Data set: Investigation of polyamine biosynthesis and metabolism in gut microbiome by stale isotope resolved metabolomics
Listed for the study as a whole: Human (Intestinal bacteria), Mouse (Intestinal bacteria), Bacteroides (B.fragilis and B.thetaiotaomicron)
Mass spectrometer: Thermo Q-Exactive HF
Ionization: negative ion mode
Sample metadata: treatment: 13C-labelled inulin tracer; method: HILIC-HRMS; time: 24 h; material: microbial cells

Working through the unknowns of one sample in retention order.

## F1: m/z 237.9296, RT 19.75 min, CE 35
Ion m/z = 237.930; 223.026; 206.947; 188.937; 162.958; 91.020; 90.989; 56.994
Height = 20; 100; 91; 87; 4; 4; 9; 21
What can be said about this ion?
Likely metal adduct ion.

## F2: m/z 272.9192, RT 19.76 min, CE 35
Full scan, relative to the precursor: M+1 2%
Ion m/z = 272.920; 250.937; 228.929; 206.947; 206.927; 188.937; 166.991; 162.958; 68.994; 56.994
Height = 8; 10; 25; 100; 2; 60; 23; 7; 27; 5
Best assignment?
Likely inorganic or metal-containing ion.

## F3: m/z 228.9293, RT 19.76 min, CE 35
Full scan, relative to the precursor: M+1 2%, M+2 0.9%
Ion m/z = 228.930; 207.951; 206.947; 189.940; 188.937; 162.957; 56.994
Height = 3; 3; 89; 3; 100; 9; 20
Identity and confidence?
Likely inorganic or metal-containing ion.

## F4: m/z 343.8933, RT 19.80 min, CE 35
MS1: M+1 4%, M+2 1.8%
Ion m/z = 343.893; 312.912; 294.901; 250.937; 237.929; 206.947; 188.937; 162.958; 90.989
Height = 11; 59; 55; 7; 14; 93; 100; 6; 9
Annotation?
Likely inorganic or metal-containing ion.

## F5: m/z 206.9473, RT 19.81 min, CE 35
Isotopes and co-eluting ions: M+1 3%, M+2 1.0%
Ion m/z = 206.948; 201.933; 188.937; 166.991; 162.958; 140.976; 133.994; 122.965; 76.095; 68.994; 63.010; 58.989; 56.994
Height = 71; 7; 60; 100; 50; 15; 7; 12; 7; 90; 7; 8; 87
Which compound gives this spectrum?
Mass differences fit H2O to 188.937, CO2 to 162.958.

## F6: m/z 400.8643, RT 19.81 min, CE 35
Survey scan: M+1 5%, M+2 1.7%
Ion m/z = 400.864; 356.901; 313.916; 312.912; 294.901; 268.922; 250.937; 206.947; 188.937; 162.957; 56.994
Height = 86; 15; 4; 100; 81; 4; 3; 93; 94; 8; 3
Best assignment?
Likely inorganic or metal-containing ion.

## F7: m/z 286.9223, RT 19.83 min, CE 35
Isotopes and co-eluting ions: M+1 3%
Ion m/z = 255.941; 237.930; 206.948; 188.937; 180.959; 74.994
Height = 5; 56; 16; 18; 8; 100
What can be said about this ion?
Likely inorganic or metal-containing ion.

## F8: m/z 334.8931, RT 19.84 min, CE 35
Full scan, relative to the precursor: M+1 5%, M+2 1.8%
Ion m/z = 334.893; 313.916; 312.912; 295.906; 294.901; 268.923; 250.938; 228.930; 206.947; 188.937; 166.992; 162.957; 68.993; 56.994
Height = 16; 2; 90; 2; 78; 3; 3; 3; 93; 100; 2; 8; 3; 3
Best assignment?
Likely inorganic or metal-containing ion.

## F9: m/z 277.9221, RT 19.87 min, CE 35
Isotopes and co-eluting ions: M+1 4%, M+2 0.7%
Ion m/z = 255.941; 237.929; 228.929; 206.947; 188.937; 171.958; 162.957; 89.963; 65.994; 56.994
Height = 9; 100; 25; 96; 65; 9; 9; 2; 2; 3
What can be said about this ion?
Likely inorganic or metal-containing ion.

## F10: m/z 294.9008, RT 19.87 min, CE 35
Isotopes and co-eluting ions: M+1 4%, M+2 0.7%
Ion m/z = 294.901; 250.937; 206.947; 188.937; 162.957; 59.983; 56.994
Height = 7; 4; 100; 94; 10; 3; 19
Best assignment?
Likely inorganic or metal-containing ion.

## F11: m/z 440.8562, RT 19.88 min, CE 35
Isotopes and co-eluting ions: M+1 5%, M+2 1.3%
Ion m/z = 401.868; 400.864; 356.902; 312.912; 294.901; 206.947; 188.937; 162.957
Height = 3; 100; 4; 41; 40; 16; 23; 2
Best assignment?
Likely inorganic or metal-containing ion.

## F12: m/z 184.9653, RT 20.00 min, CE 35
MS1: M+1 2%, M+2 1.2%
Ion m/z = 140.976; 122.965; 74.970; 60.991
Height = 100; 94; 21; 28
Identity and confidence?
Likely inorganic or metal-containing ion.

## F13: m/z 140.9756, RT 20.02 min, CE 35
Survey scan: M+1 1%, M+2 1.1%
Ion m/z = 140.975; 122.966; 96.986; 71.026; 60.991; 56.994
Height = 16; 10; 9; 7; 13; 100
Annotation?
Mass differences fit H2O to 122.966.

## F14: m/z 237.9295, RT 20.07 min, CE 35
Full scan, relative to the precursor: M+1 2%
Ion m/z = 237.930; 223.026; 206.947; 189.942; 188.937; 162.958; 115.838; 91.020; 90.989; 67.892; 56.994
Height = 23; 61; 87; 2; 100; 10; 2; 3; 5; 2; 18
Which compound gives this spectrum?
Likely metal adduct ion.

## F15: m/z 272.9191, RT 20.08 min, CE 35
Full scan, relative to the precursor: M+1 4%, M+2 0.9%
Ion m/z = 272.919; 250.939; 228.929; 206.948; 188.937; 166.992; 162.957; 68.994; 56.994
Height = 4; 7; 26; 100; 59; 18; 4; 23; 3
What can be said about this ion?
Likely inorganic or metal-containing ion.

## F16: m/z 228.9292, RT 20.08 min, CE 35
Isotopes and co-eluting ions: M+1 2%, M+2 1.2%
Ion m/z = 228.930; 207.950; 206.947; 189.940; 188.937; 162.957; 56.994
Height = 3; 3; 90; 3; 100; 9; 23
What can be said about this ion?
Likely inorganic or metal-containing ion.

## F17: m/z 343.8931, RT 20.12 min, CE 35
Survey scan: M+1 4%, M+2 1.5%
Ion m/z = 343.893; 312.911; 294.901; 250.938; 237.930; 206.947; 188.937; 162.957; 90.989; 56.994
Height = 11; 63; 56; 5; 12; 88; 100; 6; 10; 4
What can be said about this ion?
Likely inorganic or metal-containing ion.

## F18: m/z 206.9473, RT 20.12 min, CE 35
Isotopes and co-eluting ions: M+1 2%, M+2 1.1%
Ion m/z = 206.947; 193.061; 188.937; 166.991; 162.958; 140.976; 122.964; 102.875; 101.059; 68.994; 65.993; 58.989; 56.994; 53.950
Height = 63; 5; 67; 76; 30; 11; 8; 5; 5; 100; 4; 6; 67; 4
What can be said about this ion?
Mass differences fit H2O to 188.937, CO2 to 162.958.

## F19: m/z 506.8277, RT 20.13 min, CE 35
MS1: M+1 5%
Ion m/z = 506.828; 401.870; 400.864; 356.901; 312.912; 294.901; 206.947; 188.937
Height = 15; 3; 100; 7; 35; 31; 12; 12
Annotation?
Likely inorganic or metal-containing ion.

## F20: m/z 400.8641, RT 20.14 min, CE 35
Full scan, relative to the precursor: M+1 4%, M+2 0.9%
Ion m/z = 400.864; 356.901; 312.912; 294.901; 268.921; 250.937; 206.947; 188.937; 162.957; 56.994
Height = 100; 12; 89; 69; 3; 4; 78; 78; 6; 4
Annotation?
Likely inorganic or metal-containing ion.

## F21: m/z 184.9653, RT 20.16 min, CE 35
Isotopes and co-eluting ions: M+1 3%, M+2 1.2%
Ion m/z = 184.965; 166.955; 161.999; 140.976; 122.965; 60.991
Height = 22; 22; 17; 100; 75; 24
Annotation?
Likely inorganic or metal-containing ion.

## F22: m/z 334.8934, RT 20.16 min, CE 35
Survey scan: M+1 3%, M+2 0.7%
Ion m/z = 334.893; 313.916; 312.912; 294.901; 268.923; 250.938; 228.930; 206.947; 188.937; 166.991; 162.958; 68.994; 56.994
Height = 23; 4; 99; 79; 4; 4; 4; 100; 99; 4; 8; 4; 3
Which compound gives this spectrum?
Likely inorganic or metal-containing ion.

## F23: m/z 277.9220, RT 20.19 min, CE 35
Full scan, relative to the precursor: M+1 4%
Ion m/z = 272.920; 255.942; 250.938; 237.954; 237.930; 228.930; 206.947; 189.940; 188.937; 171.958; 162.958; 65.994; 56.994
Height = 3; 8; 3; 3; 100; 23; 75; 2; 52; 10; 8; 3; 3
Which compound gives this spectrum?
Likely inorganic or metal-containing ion.

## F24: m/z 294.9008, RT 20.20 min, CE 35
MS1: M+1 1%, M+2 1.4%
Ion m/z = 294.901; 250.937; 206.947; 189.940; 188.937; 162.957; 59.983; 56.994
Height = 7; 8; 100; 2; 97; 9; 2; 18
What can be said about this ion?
Likely inorganic or metal-containing ion.

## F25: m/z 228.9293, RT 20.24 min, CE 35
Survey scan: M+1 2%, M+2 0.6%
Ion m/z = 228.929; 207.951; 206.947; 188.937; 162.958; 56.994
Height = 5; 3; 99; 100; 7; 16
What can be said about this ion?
Likely inorganic or metal-containing ion.
